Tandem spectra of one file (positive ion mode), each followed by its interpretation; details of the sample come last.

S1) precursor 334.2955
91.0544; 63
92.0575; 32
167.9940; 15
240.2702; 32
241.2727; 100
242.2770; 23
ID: Ion formula probably C18H40NO4+. This ion alone may not settle the call. RT = 8.6 min

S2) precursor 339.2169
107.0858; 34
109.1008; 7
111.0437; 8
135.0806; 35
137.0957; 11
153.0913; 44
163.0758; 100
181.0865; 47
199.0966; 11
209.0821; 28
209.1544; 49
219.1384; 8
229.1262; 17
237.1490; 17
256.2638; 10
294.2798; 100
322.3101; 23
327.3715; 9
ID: Ion formula probably C19H31O5+. Confidence 0.82. RT = 8.6 min.
Peak assignments: 107.0858: C8H11+; 109.1008: C8H13+; 111.0437: C6H7O2+; 135.0806: C9H11O+; 137.0957: C9H13O+; 153.0913: C9H13O2+; 163.0758: C10H11O2+; 181.0865: C10H13O3+; 199.0966: C10H15O4+; 209.0821: C11H13O4+; 209.1544: C13H21O2+; 219.1384: C14H19O2+; 237.1490: C14H21O3+

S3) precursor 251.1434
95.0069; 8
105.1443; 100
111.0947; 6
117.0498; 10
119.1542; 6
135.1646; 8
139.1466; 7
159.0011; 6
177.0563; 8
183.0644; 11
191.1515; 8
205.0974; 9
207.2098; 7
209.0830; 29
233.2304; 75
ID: The ion is C18H19O+. This scan alone may not settle the call. Some main peaks are unassigned, so the spectrum may be mixed. RT = 8.6 min

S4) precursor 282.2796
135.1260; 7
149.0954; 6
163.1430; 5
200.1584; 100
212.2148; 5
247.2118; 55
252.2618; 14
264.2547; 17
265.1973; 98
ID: Ion formula probably C18H36NO+. Some main peaks are unassigned, so the spectrum may be mixed. RT = 8.5 min

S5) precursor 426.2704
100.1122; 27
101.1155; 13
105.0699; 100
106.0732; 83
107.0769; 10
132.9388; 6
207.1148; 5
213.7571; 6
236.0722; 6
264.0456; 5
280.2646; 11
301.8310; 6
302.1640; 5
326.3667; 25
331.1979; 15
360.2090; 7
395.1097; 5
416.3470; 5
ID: Small ions: 105.0699 C8H9+, 100.1122 C6H14N+. RT = 8.5 min

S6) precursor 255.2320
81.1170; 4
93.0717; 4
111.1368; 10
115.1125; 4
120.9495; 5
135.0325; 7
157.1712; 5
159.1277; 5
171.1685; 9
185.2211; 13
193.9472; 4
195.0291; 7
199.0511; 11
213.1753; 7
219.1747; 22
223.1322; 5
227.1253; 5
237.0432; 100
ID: Ion formula probably C16H31O2+. This scan alone may not settle the call. Some main peaks are unassigned, so the spectrum may be mixed. RT = 8.4 min

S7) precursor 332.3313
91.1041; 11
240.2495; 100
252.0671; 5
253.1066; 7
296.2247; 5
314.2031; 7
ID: Ion formula probably C23H42N+. This scan alone may not settle the call. Some main peaks are unassigned, so the spectrum may be mixed. RT = 8.5 min

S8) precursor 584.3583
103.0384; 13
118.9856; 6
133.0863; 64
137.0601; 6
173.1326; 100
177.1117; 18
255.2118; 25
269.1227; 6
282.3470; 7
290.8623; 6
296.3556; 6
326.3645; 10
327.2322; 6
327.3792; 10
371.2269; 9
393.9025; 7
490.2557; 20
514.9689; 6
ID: Small ions: 173.1326 C13H17+, 133.0863 C6H13O3+. RT = 8.4 min

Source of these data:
Species: Homo sapiens
Instrument: LTQ Orbitrap Velos
Preparation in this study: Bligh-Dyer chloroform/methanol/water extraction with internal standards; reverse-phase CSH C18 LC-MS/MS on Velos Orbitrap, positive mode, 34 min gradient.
Sample: strain: HEK293T-ACE2; treatment: SARS-CoV-2 infection (USA-WA1/2020); material: cells
Project: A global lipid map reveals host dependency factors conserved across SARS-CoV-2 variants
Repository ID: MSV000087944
